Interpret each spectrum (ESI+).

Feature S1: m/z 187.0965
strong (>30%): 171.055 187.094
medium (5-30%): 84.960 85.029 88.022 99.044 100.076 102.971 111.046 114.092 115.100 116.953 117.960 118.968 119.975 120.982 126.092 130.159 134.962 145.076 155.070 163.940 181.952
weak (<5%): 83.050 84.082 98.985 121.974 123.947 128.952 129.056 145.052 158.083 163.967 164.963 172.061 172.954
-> Ion formula C9H15O4+; adduct and structure open. A better scan would help confirm this. Much of the strong signal is not assigned to this ion. Eluted at 0.3 min.

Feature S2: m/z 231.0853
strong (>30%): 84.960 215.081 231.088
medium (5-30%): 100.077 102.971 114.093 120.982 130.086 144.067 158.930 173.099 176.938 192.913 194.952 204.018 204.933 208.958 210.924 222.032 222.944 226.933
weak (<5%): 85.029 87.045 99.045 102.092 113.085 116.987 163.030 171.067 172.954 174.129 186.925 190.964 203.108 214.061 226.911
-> Tentative composition C9H12N4NaO2+. This ion alone may not settle the call. Eluted at 0.3 min.

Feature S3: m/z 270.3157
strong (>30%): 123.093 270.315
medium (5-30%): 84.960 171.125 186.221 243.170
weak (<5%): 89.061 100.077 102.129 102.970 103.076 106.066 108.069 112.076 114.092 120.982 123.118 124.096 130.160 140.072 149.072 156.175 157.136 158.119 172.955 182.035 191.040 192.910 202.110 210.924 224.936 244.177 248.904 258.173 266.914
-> Ion formula C18H40N+; adduct and structure open. Eluted at 0.3 min.

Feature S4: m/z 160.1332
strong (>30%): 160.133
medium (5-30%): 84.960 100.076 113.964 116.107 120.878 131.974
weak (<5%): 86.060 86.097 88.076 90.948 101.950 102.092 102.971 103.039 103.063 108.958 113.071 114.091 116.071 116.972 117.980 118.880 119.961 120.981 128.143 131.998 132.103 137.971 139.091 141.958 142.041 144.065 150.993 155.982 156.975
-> Ion formula C8H18NO2+; adduct and structure open. Eluted at 0.3 min.

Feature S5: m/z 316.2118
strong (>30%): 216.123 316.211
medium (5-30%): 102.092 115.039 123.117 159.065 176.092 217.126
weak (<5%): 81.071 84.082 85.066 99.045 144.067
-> Fragments: 216.123 C10H18NO4+, 176.092 C7H14NO4+, 159.065 C7H11O4+, 123.117 C9H15+, 115.039 C5H7O3+, 102.092 C5H12NO+. [M+H]+ of C16H29NO5; best candidate, uncertain: COC(=O)CCC(=O)OCCN1C(C)(C)CC(O)CC1(C)C. Estimated probability 0.65. Eluted at 0.3 min.
Candidates for C16H29NO5 [M+H]+, with the chance of each: COC(=O)CCC(=O)OCCN1C(C)(C)CC(O)CC1(C)C (0.65); C=C(CC(=O)OC)OOCCN1C(C)(C)CC(O)CC1(C)C (0.06); COC(=O)CCC(=O)OCCN1C(C)(C)CCC(O)C1(C)C (0.03); none of these (0.26)

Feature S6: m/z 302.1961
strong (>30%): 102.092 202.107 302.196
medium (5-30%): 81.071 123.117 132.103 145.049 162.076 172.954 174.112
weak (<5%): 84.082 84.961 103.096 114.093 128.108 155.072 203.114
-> [M+H]+ of C15H27NO5; best candidate, uncertain: CC1(C)CC(O)CC(C)(C)N1CCOC(=O)CCC(=O)O. Estimated probability 0.50. Eluted at 0.4 min.
Candidates for C15H27NO5 [M+H]+, with the chance of each: CC1(C)CC(O)CC(C)(C)N1CCOC(=O)CCC(=O)O (0.50); none of these (0.50)

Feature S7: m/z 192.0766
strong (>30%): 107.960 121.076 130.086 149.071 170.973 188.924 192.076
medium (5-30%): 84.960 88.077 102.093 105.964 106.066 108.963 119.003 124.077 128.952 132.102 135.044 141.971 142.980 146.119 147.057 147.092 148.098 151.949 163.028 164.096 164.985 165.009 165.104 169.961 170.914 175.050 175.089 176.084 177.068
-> Ion formula C9H10N3O2+; adduct and structure open. A better scan would help confirm this. Much of the strong signal is not assigned to this ion. Eluted at 0.4 min.

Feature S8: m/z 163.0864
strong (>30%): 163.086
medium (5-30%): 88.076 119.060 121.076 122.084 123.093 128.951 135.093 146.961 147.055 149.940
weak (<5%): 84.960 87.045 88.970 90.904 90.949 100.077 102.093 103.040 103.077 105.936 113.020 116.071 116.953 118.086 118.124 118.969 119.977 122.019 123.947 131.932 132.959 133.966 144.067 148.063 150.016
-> Fragments: 147.055 C8H7N2O+, 135.093 C8H11N2+, 121.076 C7H9N2+, 119.060 C7H7N2+. C9H11N2O+; most likely C9H10N2O as [M+H]+. No structure assigned. Estimated probability 0.87. Eluted at 0.4 min.

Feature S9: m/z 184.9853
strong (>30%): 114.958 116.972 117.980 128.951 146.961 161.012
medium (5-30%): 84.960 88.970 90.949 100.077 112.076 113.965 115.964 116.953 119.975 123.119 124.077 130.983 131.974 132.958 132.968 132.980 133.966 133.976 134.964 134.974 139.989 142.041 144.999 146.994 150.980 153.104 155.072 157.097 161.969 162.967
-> Likely inorganic or metal-containing ion. Estimated probability 0.80. Eluted at 0.4 min.

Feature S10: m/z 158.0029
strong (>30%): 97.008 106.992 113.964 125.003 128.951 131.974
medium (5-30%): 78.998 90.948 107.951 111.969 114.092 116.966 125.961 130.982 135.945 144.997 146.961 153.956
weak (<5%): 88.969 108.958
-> Likely inorganic or metal-containing ion. Estimated probability 0.80. Eluted at 0.4 min.

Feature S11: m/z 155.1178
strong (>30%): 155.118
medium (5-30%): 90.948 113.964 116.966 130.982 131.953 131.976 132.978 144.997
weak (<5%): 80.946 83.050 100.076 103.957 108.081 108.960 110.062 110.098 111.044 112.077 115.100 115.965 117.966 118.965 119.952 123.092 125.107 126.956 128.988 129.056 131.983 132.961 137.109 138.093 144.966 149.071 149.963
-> C8H15N2O+; most likely C8H14N2O as [M+H]+. No structure assigned. Eluted at 0.5 min.

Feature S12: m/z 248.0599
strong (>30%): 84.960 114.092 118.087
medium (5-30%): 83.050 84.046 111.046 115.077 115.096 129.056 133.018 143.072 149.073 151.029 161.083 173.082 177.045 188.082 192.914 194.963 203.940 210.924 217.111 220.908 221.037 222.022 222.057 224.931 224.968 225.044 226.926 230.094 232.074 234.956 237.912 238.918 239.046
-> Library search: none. Formula: undetermined. Fragments with one fitting formula: 118.087 C5H12NO2+, 84.046 C4H6NO+. Eluted at 0.5 min.

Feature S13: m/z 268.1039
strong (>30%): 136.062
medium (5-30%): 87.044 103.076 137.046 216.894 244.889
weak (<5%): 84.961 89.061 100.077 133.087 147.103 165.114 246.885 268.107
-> Peaks explained: 165.114 C8H13N4+, 137.046 C5H5N4O+, 103.076 C5H11O2+, 87.044 C4H7O2+. C10H14N5O4+; most likely C10H13N5O4 as [M+H]+. No structure assigned. Likely class: Purine nucleosides. Estimated probability 0.71. Eluted at 0.5 min.
Candidates for C10H13N5O4 [M+H]+, with the chance of each: Adenosine, Nc1ncnc2c1ncn2C1OC(CO)C(O)C1O (0.30); none of these (0.70)

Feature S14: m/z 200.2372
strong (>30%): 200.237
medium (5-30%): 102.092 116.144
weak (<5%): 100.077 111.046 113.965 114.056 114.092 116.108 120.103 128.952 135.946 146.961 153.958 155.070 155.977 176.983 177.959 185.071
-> Tentative composition C13H30N+. Eluted at 0.5 min.

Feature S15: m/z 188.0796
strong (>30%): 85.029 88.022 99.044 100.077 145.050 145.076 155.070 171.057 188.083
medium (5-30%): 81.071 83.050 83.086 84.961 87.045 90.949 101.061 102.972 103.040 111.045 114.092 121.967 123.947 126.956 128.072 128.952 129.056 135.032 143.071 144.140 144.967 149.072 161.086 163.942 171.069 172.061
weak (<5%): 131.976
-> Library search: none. Formula: undetermined. Fragments with one fitting formula: 83.086 C6H11+, 81.071 C6H9+. Eluted at 0.5 min.

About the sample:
Source: Homo sapiens
Instrument: Q Exactive
Preparation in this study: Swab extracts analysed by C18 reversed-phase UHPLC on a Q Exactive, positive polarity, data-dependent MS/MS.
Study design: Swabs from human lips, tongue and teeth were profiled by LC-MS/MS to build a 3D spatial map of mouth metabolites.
Method: C18 RP-UHPLC, Q Exactive, positive mode
Material: mouth swab
Study: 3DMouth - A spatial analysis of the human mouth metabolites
